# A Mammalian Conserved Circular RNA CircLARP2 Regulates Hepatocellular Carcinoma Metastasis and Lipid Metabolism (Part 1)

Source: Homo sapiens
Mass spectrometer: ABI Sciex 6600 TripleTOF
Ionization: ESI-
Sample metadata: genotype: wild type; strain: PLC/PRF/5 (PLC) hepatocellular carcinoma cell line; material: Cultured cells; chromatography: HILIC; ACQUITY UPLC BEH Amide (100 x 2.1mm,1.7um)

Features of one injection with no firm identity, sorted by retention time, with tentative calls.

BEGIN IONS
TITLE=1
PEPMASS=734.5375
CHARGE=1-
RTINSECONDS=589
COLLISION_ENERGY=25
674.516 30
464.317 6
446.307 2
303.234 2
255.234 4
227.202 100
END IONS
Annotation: Tentatively the lipid PC O-30:1 (C38H76NO7P, [M+HCOO]-). (p = 0.53).
Annotated peaks: m/z 227.202 C14H27O2-; m/z 464.317 C23H47NO6P-; m/z 674.516 C37H73NO7P- loss of C2H4O2

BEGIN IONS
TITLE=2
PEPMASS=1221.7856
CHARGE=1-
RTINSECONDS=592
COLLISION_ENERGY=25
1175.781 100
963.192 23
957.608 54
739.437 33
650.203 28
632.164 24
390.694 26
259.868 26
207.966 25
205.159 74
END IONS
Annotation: The ion is C74H109O14-. Another ion of the same compound would help confirm this.

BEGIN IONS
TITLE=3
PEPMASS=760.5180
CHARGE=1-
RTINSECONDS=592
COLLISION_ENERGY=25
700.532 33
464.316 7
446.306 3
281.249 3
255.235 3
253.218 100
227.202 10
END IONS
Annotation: Ion formula probably C40H75NO10P-. Another ion of the same compound would help confirm this. (p = 0.58) The spectrum may be mixed.
Annotated peaks: m/z 227.202 C14H27O2-; m/z 253.218 C16H29O2-; m/z 464.316 C23H47NO6P-

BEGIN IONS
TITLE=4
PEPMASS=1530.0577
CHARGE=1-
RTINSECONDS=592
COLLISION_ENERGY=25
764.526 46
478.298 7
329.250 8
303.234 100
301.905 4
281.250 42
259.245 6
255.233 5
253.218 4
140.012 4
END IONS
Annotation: Ion formula probably C86H151N2O16P2-. Another ion of the same compound would help confirm this. (p = 0.85).
Annotated peaks: m/z 140.012 C2H7NO4P-; m/z 253.218 C16H29O2-; m/z 255.233 C16H31O2-; m/z 281.250 C18H33O2-; m/z 303.234 C20H31O2-; m/z 478.298 C30H40NO4-

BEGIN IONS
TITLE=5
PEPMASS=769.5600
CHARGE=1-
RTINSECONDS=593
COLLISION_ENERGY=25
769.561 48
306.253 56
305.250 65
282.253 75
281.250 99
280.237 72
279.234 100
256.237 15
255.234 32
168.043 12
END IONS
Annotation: [M-H]- of PE 38:3, C43H80NO8P. The selected precursor is its M+1 isotope peak. (p = 0.90)

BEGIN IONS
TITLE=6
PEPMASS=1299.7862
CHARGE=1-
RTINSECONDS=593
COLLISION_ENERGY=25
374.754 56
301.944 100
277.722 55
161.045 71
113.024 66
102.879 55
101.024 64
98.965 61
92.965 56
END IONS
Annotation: Ion formula probably C63H115N2O25-. This scan alone may not settle the call. Some main peaks are unassigned, so the spectrum may be mixed.

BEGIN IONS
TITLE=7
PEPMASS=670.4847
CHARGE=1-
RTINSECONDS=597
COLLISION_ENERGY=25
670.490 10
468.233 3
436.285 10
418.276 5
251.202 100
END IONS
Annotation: Likely the lipid PE O-32:3 (C37H70NO7P, [M-H]-). (p = 0.81).
Annotated peaks: m/z 251.202 C16H27O2-; m/z 436.285 C21H43NO6P-; m/z 670.490 C37H69NO7P- precursor

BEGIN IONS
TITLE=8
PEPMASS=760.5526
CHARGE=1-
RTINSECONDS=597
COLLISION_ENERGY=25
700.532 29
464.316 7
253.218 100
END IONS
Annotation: Tentatively the lipid PC O-32:2 (C40H78NO7P, [M+HCOO]-). (p = 0.56).
Annotated peaks: m/z 253.218 C16H29O2-; m/z 464.316 C23H47NO6P-; m/z 700.532 C39H75NO7P- loss of C2H4O2
